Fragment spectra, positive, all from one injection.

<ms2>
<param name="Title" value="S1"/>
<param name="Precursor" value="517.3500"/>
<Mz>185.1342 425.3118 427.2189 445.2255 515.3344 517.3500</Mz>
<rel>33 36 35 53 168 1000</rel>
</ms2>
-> Tentative composition C29H50NaO6+. Observed at 379 s.

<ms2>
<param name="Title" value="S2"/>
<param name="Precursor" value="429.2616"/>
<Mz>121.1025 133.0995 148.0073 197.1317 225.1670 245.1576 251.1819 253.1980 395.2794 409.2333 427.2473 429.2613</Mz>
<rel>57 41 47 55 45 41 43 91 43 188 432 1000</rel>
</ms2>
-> Tentative composition C24H38NaO5+. Observed at 321 s.

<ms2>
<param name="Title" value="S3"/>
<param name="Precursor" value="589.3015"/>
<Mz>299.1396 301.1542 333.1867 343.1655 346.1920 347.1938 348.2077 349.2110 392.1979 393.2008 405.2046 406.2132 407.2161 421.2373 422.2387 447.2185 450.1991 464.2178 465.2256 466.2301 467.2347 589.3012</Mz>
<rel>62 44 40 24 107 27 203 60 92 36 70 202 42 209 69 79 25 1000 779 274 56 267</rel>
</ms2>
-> Ion C33H41N4O6+, likely [M+H]+ of C33H40N4O6; structure open. Class: Tetrapyrroles and derivatives. (p = 0.87). Observed at 301 s.
Structure candidates for C33H40N4O6 [M+H]+, most likely first: 13% CC=C1C(=CC2=NC(=Cc3[nH]c(CC4NC(=O)C(CC)=C4C)c(C)c3CCC(=O)O)C(CCC(=O)O)=C2C)NC(=O)C1C (in silico); 87% not listed

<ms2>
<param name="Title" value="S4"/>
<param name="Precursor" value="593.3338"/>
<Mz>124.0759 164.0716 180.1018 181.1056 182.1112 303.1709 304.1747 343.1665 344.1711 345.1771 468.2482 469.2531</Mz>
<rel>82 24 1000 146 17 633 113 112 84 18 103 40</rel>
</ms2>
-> Tentatively Urobilinogen, CCC1=C(C)C(Cc2[nH]c(Cc3[nH]c(CC4NC(=O)C(C)=C4CC)c(C)c3CCC(=O)O)c(CCC(=O)O)c2C)NC1=O (C33H44N4O6, [M+H]+). Class: Tetrapyrroles and derivatives. (p = 0.65). Observed at 347 s.
Structure candidates for C33H44N4O6 [M+H]+, most likely first: 65% Urobilinogen, CCC1=C(C)C(Cc2[nH]c(Cc3[nH]c(CC4NC(=O)C(C)=C4CC)c(C)c3CCC(=O)O)c(CCC(=O)O)c2C)NC1=O; 6% CCC1=C(C)C(Cc2[nH]c(Cc3[nH]c(CC4NC(=O)C(CC)=C4C)c(C)c3CCC(=O)O)c(CCC(=O)O)c2C)NC1=O; 29% not listed

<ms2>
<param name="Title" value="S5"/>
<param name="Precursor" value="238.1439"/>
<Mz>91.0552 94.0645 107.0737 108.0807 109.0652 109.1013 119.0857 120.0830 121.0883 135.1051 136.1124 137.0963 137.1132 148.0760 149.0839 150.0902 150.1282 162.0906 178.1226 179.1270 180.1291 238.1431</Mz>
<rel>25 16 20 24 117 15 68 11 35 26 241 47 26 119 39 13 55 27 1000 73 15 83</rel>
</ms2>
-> Losses from the precursor: C2H4O2 to 178.1226. Ion C13H20NO3+, likely [M+H]+ of C13H19NO3; structure open. (p = 0.86). Observed at 322 s.

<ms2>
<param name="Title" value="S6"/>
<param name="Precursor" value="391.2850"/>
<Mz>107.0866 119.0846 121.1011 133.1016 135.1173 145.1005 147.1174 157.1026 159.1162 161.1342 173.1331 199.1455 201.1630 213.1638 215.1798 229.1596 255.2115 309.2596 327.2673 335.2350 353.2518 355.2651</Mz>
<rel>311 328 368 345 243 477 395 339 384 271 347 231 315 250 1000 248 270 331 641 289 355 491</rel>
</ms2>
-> Losses from the precursor: 2 H2O to 355.2651. Ion C24H39O4+, likely [M+H]+ of C24H38O4; structure open. Class: Steroids and steroid derivatives. (p = 0.82). Observed at 349 s.
Structure candidates for C24H38O4 [M+H]+, most likely first: 30% 3alpha,12beta-Dihydroxy-5beta-chol-9(11)-en-24-oic Acid, CC(CCC(=O)O)C1CCC2C3CCC4CC(O)CCC4(C)C3=CC(O)C12C; 8% 7beta-Hydroxy-12-oxo-5beta-cholan-24-oic Acid, CC(CCC(=O)O)C1CCC2C3C(O)CC4CCCCC4(C)C3CC(=O)C12C; 5% 3a,7k-chenodeoxy-cholic-acid, CC(CCC(=O)O)C1CCC2C3C(=O)CC4CC(O)CCC4(C)C3CCC12C; 4% CC(CC(O)C(=O)O)C1CCC2C3CCC4CCCCC4(C)C3CC(=O)C12C; 53% not listed

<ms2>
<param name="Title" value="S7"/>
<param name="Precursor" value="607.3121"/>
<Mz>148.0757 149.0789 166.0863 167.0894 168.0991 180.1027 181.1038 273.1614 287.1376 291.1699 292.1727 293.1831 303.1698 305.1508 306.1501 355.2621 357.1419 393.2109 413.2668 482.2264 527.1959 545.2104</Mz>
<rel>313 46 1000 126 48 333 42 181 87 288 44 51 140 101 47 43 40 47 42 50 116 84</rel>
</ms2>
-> Ion C33H43N4O7+, likely [M+H]+ of C33H42N4O7; structure open. (p = 0.70). Observed at 312 s.

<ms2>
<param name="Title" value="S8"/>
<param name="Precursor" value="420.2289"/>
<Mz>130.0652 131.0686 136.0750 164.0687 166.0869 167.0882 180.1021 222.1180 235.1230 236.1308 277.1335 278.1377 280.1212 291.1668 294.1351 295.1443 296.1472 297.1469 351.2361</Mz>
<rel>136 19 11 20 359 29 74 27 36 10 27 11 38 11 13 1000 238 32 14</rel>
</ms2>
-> Tentative composition C25H30N3O3+. (p = 0.61). Observed at 329 s.

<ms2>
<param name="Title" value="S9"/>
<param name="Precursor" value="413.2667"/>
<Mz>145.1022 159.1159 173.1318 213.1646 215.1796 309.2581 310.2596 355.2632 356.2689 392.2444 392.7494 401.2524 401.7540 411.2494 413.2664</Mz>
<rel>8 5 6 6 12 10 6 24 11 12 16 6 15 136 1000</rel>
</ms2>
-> Ion formula C24H38NaO4+; adduct and structure open. Observed at 366 s.

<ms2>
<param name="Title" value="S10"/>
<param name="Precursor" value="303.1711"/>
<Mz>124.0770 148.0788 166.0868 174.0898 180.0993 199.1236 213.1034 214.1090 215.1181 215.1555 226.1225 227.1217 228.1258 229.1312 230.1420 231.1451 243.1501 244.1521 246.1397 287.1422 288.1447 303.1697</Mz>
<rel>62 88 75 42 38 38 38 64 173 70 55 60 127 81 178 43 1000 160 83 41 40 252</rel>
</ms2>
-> Losses from the precursor: C2H4O2 to 243.1501. [M+H]+ of C17H22N2O3; a weak lead is CCC1=C(C)C(=O)NC1=Cc1[nH]c(C)c(CCC(=O)O)c1C or something close to it. Class: Tetrapyrroles and derivatives. (p = 0.51). Observed at 316 s.
Structure candidates for C17H22N2O3 [M+H]+, most likely first: 20% CCC1=C(C)C(=O)NC1=Cc1[nH]c(C)c(CCC(=O)O)c1C; 4% CCC1=C(CC)C(=Cc2[nH]cc(CCC(=O)O)c2C)NC1=O; 3% CCC1=C(C)C(=O)NC1=Cc1cc(C)c(CCCC(=O)O)[nH]1; 73% not listed

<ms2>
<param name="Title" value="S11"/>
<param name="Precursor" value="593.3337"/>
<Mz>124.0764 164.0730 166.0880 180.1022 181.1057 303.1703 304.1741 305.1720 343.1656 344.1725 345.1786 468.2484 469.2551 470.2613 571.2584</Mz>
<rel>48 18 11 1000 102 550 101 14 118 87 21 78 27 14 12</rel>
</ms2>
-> Tentatively Urobilinogen, CCC1=C(C)C(Cc2[nH]c(Cc3[nH]c(CC4NC(=O)C(C)=C4CC)c(C)c3CCC(=O)O)c(CCC(=O)O)c2C)NC1=O (C33H44N4O6, [M+H]+). Class: Tetrapyrroles and derivatives. (p = 0.65). Observed at 346 s.
Structure candidates for C33H44N4O6 [M+H]+, most likely first: 65% Urobilinogen, CCC1=C(C)C(Cc2[nH]c(Cc3[nH]c(CC4NC(=O)C(C)=C4CC)c(C)c3CCC(=O)O)c(CCC(=O)O)c2C)NC1=O; 6% CCC1=C(C)C(Cc2[nH]c(Cc3[nH]c(CC4NC(=O)C(CC)=C4C)c(C)c3CCC(=O)O)c(CCC(=O)O)c2C)NC1=O; 29% not listed

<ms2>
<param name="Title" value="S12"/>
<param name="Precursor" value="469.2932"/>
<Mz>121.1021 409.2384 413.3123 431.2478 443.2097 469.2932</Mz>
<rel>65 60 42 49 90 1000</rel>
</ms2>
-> Tentative composition C27H42NaO5+. This scan alone may not settle the call. Observed at 357 s.

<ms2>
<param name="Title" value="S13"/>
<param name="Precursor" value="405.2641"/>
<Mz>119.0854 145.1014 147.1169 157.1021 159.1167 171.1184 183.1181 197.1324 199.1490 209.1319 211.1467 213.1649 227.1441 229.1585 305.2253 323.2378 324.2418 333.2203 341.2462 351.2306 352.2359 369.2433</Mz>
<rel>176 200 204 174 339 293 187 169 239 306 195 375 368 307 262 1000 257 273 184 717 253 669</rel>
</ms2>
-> Losses from the precursor: 2 H2O to 369.2433. Ion C24H37O5+, likely [M+H]+ of C24H36O5; structure open. Class: Steroids and steroid derivatives. (p = 0.90). Observed at 308 s.
Structure candidates for C24H36O5 [M+H]+, most likely first: 10% 7beta-hydroxy-3,12-dioxo-5beta-cholan-24-oate, CC(CCC(=O)O)C1CCC2C3C(O)CC4CC(=O)CCC4(C)C3CC(=O)C12C; 90% not listed

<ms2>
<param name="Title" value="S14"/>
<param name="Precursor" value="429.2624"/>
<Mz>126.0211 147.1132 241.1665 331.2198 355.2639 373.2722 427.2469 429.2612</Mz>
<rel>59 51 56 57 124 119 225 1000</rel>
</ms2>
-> Ion C24H38NaO5+, likely [M+Na]+ of C24H38O5; structure open. Observed at 337 s.

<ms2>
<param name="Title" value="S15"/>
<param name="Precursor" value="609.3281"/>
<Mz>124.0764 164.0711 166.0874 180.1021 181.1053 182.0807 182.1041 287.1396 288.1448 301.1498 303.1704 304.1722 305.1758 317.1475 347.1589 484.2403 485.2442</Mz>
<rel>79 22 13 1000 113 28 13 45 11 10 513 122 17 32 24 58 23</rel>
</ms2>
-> Ion C33H45N4O7+, likely [M+H]+ of C33H44N4O7; structure open. Class: Tetrapyrroles and derivatives. (p = 0.87). Observed at 294 s.
Structure candidates for C33H44N4O7 [M+H]+, most likely first: 30% CCC1=C(C)C(Cc2[nH]c(Cc3[nH]c(CC4NC(=O)C(C)=C4CCO)c(C)c3CCC(=O)O)c(CCC(=O)O)c2C)NC1=O; 4% CC=C1C(=O)NC(Cc2[nH]c(Cc3[nH]c(=CC4NC(=O)C(C)C4CC)c(=CO)c3CCC(=O)O)c(CCC(=O)O)c2C)C1C; 4% CCC1C(=O)NC(Cc2[nH]c(Cc3[nH]c(C=C4NC(=O)C(C)C4CC)c(C)c3CCC(=O)O)c(CCC(=O)O)c2C)C1=CO; 62% not listed

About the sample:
Species: Acinonyx jubatus
Acquired on: maXis
This injection: time: DAY 12; material: feces; health: healthy; method: C18 positive ESI maXis; treatment: diet change to new meat diet
Project: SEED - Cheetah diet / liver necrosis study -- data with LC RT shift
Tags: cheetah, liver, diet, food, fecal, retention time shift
